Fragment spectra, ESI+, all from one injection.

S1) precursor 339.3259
strong (>30%): 81.0706 [C6H9+] 83.0862 [C6H11+] 85.1018 [C6H13+] 95.0861 [C7H11+] 97.1017 [C7H13+] 107.0859 [C8H11+] 109.1016 [C8H13+] 111.0809 [C7H11O+] 121.1014 [C9H13+] 125.0963 [C8H13O+] 135.1168 [C10H15+] 139.1116 [C9H15O+] 149.1325 [C11H17+] 153.1273 [C10H17O+] 163.1481 [C12H19+] 177.1637 [C13H21+] 247.2419 265.2524
-> The ion is C22H43O2+. Likely class: Fatty Acyls. Retention 32.1 min.

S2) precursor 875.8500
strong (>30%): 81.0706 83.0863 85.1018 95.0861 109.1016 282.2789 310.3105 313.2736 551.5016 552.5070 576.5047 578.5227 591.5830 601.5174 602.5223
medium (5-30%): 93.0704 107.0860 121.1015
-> By mass alone: 121.1015 C9H13+, 109.1016 C8H13+, 107.0860 C8H11+, 95.0861 C7H11+, 93.0704 C7H9+, 85.1018 C6H13+, 83.0863 C6H11+, 81.0706 C6H9+. Retention 32.1 min.

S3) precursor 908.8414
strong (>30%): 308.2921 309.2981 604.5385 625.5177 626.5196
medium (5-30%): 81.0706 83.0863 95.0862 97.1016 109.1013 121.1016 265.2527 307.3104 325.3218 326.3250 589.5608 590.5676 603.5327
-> By mass alone: 121.1016 C9H13+, 109.1013 C8H13+, 97.1016 C7H13+, 95.0862 C7H11+, 83.0863 C6H11+, 81.0706 C6H9+. Retention 32.1 min.

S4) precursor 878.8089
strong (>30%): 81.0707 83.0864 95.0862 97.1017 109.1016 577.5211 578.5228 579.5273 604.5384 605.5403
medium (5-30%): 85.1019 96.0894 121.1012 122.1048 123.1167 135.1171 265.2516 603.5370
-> Ion formula probably C55H106NO6+. What was isolated is the M+2 isotope of that ion. Retention 32.1 min.

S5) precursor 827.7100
strong (>30%): 827.7098 [C51H96NaO6+ precursor]
medium (5-30%): 81.0707 [C6H9+] 95.0862 [C7H11+] 549.4888 551.5032 [C33H68NaO4+] 571.4703 [C35H64NaO4+] 573.4841
weak (<5%): 83.0863 [C6H11+] 85.1019 [C6H13+] 97.1017 [C7H13+] 109.1017 [C8H13+] 121.1014 [C9H13+] 123.1169 [C9H15+] 137.1324 [C10H17+] 219.2108 [C16H27+] 239.2372 [C16H31O+] 307.1203 313.2734
-> C51H96NaO6+; most likely C51H96O6 as [M+Na]+. No structure assigned. Likely class: Glycerolipids. Retention 32.2 min.

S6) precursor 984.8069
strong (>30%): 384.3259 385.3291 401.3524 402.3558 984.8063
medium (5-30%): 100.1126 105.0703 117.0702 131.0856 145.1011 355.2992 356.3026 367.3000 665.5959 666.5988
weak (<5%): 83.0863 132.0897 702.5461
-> By mass alone: 131.0856 C10H11+, 117.0702 C9H9+, 105.0703 C8H9+, 100.1126 C6H14N+. Retention 32.2 min.

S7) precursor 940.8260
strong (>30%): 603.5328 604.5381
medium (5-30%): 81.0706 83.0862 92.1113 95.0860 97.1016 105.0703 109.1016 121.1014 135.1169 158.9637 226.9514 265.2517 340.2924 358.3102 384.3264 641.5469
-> By mass alone: 135.1169 C10H15+, 121.1014 C9H13+, 109.1016 C8H13+, 105.0703 C8H9+, 97.1016 C7H13+, 95.0860 C7H11+, 83.0862 C6H11+, 81.0706 C6H9+. Retention 32.2 min.

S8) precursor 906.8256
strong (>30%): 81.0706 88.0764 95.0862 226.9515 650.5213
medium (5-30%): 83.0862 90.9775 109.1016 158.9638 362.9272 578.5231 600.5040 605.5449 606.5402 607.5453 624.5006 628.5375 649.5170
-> By mass alone: 109.1016 C8H13+, 95.0862 C7H11+, 88.0764 C4H10NO+, 83.0862 C6H11+, 81.0706 C6H9+. Retention 32.2 min.

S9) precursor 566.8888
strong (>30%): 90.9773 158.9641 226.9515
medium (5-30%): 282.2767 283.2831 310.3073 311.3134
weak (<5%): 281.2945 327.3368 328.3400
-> Reads as salt cluster ion (C8O8F12Na5+). Retention 32.2 min.

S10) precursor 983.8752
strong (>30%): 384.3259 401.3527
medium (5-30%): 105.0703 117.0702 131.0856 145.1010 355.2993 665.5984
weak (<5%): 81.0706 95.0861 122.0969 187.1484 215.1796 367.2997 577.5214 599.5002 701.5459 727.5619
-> By mass alone: 131.0856 C10H11+, 117.0702 C9H9+, 105.0703 C8H9+. Retention 32.2 min.

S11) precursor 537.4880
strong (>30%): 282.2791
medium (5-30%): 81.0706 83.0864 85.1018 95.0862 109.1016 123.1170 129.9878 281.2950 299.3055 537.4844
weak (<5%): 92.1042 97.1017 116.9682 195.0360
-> By mass alone: 123.1170 C9H15+, 109.1016 C8H13+, 95.0862 C7H11+, 85.1018 C6H13+, 83.0864 C6H11+, 81.0706 C6H9+. Retention 32.3 min.

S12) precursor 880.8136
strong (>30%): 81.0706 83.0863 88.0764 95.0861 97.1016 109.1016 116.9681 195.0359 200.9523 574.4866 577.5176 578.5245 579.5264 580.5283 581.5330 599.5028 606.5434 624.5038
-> By mass alone: 109.1016 C8H13+, 97.1016 C7H13+, 95.0861 C7H11+, 88.0764 C4H10NO+, 83.0863 C6H11+, 81.0706 C6H9+. Retention 32.3 min.

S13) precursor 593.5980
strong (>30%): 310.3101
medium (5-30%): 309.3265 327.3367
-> Ion formula probably C38H77N2O2+. This spectrum alone may not be enough to confirm it. Retention 32.3 min.

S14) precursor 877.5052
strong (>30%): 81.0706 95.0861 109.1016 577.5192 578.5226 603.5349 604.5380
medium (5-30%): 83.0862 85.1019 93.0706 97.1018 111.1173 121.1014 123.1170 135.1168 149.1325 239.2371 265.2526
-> By mass alone: 123.1170 C9H15+, 121.1014 C9H13+, 111.1173 C8H15+, 109.1016 C8H13+, 97.1018 C7H13+, 95.0861 C7H11+, 93.0706 C7H9+, 85.1019 C6H13+, 83.0862 C6H11+, 81.0706 C6H9+. Retention 32.3 min.

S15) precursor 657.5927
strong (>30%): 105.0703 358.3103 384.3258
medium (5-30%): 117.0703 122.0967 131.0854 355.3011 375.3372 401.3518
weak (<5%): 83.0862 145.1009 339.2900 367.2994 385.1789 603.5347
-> Ion formula probably C42H77N2O3+. Retention 32.3 min.

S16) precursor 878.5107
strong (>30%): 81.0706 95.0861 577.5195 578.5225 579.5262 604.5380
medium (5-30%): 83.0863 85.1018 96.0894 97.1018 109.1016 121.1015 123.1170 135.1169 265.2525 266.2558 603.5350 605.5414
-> By mass alone: 135.1169 C10H15+, 123.1170 C9H15+, 121.1015 C9H13+, 109.1016 C8H13+, 97.1018 C7H13+, 95.0861 C7H11+, 85.1018 C6H13+, 83.0863 C6H11+, 81.0706 C6H9+. Retention 32.3 min.

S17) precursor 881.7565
strong (>30%): 881.7561 [C55H102NaO6+ precursor]
medium (5-30%): 81.0706 [C6H9+] 95.0862 [C7H11+] 577.5184 [C35H70NaO4+] 599.5013 625.5173 [C39H70NaO4+]
weak (<5%): 83.0862 [C6H11+] 85.1020 [C6H13+] 92.1050 97.1016 [C7H13+] 109.1016 [C8H13+] 121.1013 [C9H13+] 135.1171 [C10H15+] 205.1281 239.2374 [C16H31O+] 265.2528 [C18H33O+] 522.0523 603.5352
-> The ion is C55H102NaO6+. Likely class: Glycerolipids. Retention 32.3 min.

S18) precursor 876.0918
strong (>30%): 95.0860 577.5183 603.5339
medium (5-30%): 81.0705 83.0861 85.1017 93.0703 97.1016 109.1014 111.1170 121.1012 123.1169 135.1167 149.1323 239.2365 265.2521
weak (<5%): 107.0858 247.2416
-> By mass alone: 123.1169 C9H15+, 121.1012 C9H13+, 111.1170 C8H15+, 109.1014 C8H13+, 97.1016 C7H13+, 95.0860 C7H11+, 93.0703 C7H9+, 85.1017 C6H13+, 83.0861 C6H11+, 81.0705 C6H9+. Retention 32.4 min.

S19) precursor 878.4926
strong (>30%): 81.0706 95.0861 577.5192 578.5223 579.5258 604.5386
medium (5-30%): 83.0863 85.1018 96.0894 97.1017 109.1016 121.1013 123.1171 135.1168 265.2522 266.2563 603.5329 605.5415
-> By mass alone: 123.1171 C9H15+, 121.1013 C9H13+, 109.1016 C8H13+, 97.1017 C7H13+, 95.0861 C7H11+, 85.1018 C6H13+, 83.0863 C6H11+, 81.0706 C6H9+. Retention 32.4 min.

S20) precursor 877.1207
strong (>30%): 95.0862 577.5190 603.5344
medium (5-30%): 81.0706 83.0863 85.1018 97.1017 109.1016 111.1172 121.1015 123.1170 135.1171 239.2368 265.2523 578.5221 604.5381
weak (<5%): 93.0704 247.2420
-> By mass alone: 135.1171 C10H15+, 123.1170 C9H15+, 121.1015 C9H13+, 111.1172 C8H15+, 109.1016 C8H13+, 97.1017 C7H13+, 95.0862 C7H11+, 85.1018 C6H13+, 83.0863 C6H11+, 81.0706 C6H9+. Retention 32.4 min.

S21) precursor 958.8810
strong (>30%): 100.1126
medium (5-30%): 83.0863 [C6H11+]
weak (<5%): 680.5654 702.5515
-> Ion formula probably C61H116NO6+. Retention 32.4 min.

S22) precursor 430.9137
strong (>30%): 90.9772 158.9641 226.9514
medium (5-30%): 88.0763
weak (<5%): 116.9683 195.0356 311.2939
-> Reads as salt cluster ion (C6H6O12Na7+). Retention 32.4 min.

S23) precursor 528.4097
strong (>30%): 85.1019 [C6H13+] 89.0603 [C4H9O2+] 133.0859 [C6H13O3+]
medium (5-30%): 83.0864 [C6H11+] 177.1119
weak (<5%): 87.0449 107.0496 117.0913 [C6H13O2+] 131.0708 133.0648 141.1640 [C10H21+] 229.2154 326.1548
-> [M+NH4]+ of C26H54O9; a weak lead is CCCCCCCCCCOCCOCCOCCOCCOCCOCCOCCOCCO or something close to it. Likely class: Organooxygen compounds. Retention 32.4 min.
Chance of each structure for C26H54O9 [M+NH4]+: CCCCCCCCCCOCCOCCOCCOCCOCCOCCOCCOCCO (0.47); CC(C)CCCCCCCOCCOCCOCCOCCOCCOCCOCCOCCO (0.08); CCCCCC(CCC)COCCOCCOCCOCCOCCOCCOCCOCCO (0.04); not listed (0.41)

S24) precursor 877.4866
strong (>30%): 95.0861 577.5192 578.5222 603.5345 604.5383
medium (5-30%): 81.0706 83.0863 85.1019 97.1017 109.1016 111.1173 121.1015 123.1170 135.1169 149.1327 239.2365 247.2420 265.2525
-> By mass alone: 149.1327 C11H17+, 135.1169 C10H15+, 123.1170 C9H15+, 121.1015 C9H13+, 111.1173 C8H15+, 109.1016 C8H13+, 97.1017 C7H13+, 95.0861 C7H11+, 85.1019 C6H13+, 83.0863 C6H11+, 81.0706 C6H9+. Retention 32.4 min.

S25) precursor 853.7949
strong (>30%): 81.0705 [C6H9+] 83.0862 [C6H11+] 95.0861 [C7H11+] 109.1015 [C8H13+] 552.5056 553.5091 554.5126 578.5216 579.5260 580.5283
medium (5-30%): 84.0896 85.1018 [C6H13+] 96.0895 97.1017 [C7H13+] 110.1046 123.1169 [C9H15+] 239.2379 [C16H31O+] 240.2401
-> Ion formula probably C52H105N2O6+. Another ion of the same compound would help confirm this. Retention 32.4 min.

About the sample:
Source: Homo sapiens
Instrument: Exactive (Thermo Scientific)
Extract: chloroform/methanol
Treatment: palmitate
Strain: HepG2
Material: hepatoma cells
Data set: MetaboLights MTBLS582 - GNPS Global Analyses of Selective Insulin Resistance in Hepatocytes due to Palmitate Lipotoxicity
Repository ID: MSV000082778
